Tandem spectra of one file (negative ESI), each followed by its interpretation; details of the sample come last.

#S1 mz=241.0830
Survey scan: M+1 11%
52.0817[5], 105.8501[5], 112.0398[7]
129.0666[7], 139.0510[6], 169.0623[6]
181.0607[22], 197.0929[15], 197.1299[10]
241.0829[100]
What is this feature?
The ion is C10H13N2O5-. This scan alone may not settle the call. Estimated probability 0.98. Elutes at 2.0 min. Energy setting: 57.
Peak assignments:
  112.0398: C5H6NO2- loss of C5H7NO3
  129.0666: C5H9N2O2- loss of C5H4O3
  139.0510: C6H7N2O2- loss of C4H6O3
  169.0623: C7H9N2O3- loss of C3H4O2
  181.0607: C8H9N2O3- loss of C2H4O2
  197.0929: C9H13N2O3- loss of CO2
  241.0829: C10H13N2O5- precursor

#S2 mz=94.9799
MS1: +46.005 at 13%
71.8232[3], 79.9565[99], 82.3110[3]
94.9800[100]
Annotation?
CH3O3S-; most likely CH4O3S as [M-H]-. No structure assigned. This scan alone may not settle the call. Estimated probability 0.84. Elutes at 2.0 min. Energy setting: 57.
Structure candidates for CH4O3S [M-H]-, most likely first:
  Methanesulfonic acid, CS(=O)(=O)O (19%)
  methanesulfinoperoxoic acid, CS(=O)OO (5%)
  none of these (76%)

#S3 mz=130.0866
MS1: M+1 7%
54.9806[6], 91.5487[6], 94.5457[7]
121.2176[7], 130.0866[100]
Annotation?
Best ion formula, uncertain: C6H12NO2-. May be an in-source fragment. Elutes at 2.0 min. Energy setting: 57.

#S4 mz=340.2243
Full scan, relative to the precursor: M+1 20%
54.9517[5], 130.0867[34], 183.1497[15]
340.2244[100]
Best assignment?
C17H30N3O4-; most likely C17H31N3O4 as [M-H]-. No structure assigned. Estimated probability 0.98. Elutes at 2.0 min. Energy setting: 57.
Structure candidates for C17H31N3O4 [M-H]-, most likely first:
  diprotin A, CCC(C)C(N)C(=O)N1CCCC1C(=O)NC(C(=O)O)C(C)CC (13%)
  none of these (87%)
Peak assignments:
  130.0867: C6H12NO2-
  183.1497: C10H19N2O- loss of C7H11NO3
  340.2244: C17H30N3O4- precursor

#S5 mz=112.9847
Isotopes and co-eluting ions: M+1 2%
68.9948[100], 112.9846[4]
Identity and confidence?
Likely Trifluoroacetic acid, O=C(O)C(F)(F)F (C2HF3O2, [M-H]-). Likely class: Carboxylic acids and derivatives. Estimated probability 0.82. Elutes at 2.0 min. Energy setting: 57.
Structure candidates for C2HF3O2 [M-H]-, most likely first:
  Trifluoroacetic acid, O=C(O)C(F)(F)F (82%)
  none of these (18%)
Peak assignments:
  68.9948: CF3- loss of CO2
  112.9846: C2F3O2- precursor

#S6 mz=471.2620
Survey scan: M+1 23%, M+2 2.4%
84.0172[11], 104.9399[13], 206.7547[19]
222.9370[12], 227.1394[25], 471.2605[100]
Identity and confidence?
Best ion formula, uncertain: C25H35N4O5-. This ion alone may not settle the call. Elutes at 2.0 min. Energy setting: 57.

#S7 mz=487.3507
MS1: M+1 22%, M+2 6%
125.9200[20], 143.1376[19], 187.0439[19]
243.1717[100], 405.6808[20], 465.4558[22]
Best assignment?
The ion is C24H47N4O6-. This ion alone may not settle the call. Elutes at 2.0 min. Energy setting: 57.

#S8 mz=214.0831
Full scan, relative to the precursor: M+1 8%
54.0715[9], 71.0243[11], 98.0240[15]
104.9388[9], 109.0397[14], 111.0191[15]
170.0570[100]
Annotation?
C8H12N3O4-; most likely C8H13N3O4 as [M-H]-. No structure assigned. Elutes at 2.0 min. Energy setting: 57.

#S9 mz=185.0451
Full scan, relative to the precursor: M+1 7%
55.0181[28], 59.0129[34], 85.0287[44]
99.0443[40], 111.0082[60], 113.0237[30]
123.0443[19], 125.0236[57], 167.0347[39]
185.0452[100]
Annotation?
Best ion formula, uncertain: C8H9O5-. This spectrum alone may not be enough to confirm it. Estimated probability 0.72. Elutes at 2.0 min. Energy setting: 57.
Peak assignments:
  55.0181: C3H3O- loss of C5H6O4
  59.0129: C2H3O2- loss of C6H6O3
  85.0287: C4H5O2- loss of C4H4O3
  99.0443: C5H7O2- loss of C3H2O3
  111.0082: C5H3O3- loss of C3H6O2
  113.0237: C5H5O3- loss of C3H4O2
  123.0443: C7H7O2- loss of CH2O3
  125.0236: C6H5O3- loss of C2H4O2
  167.0347: C8H7O4- loss of H2O
  185.0452: C8H9O5- precursor

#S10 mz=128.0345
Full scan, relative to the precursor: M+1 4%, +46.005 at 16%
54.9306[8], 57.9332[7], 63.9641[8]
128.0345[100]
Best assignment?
Best ion formula, uncertain: C5H6NO3-. Elutes at 2.0 min. Energy setting: 57.

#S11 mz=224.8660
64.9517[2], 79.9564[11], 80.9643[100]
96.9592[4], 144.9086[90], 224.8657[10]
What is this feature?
Reads as inorganic or metal-containing ion. Estimated probability 0.80. Elutes at 2.1 min. Energy setting: 57.

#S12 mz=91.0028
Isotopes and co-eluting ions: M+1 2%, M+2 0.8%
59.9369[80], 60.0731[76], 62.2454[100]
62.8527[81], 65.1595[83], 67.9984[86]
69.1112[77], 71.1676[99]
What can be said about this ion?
Reads as inorganic or metal-containing ion. This scan alone may not settle the call. Estimated probability 0.78. Elutes at 2.1 min. Energy setting: 57.

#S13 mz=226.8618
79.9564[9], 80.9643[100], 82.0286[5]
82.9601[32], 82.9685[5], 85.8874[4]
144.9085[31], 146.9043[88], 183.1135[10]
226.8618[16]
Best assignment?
Reads as inorganic or metal-containing ion. Estimated probability 0.80. The spectrum may be mixed. Elutes at 2.1 min. Energy setting: 57.

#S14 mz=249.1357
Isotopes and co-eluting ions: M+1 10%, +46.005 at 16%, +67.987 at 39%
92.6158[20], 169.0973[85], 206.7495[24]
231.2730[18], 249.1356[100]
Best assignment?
C12H17N4O2-; most likely C12H18N4O2 as [M-H]-. No structure assigned. This scan alone may not settle the call. Estimated probability 0.88. Elutes at 2.1 min. Energy setting: 57.
Structure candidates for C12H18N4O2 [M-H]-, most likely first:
  Cyclo(histidyl-leucyl), CC(C)CC1NC(=O)C(Cc2cnc[nH]2)NC1=O (20%)
  none of these (80%)
Peak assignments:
  169.0973: C8H13N2O2- loss of C4H4N2
  249.1356: C12H17N4O2- precursor

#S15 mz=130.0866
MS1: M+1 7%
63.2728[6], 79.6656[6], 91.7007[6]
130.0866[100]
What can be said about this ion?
The ion is C6H12NO2-. May be an in-source fragment. Elutes at 2.1 min. Energy setting: 57.

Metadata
Instrument: Thermo Q Exactive HF hybrid Orbitrap
Run type: medium control
Treatment: Acebutololhydrochloride
Dose: 20 µM
Material: bacterial growth medium
Medium: Brain Heart Infusion
This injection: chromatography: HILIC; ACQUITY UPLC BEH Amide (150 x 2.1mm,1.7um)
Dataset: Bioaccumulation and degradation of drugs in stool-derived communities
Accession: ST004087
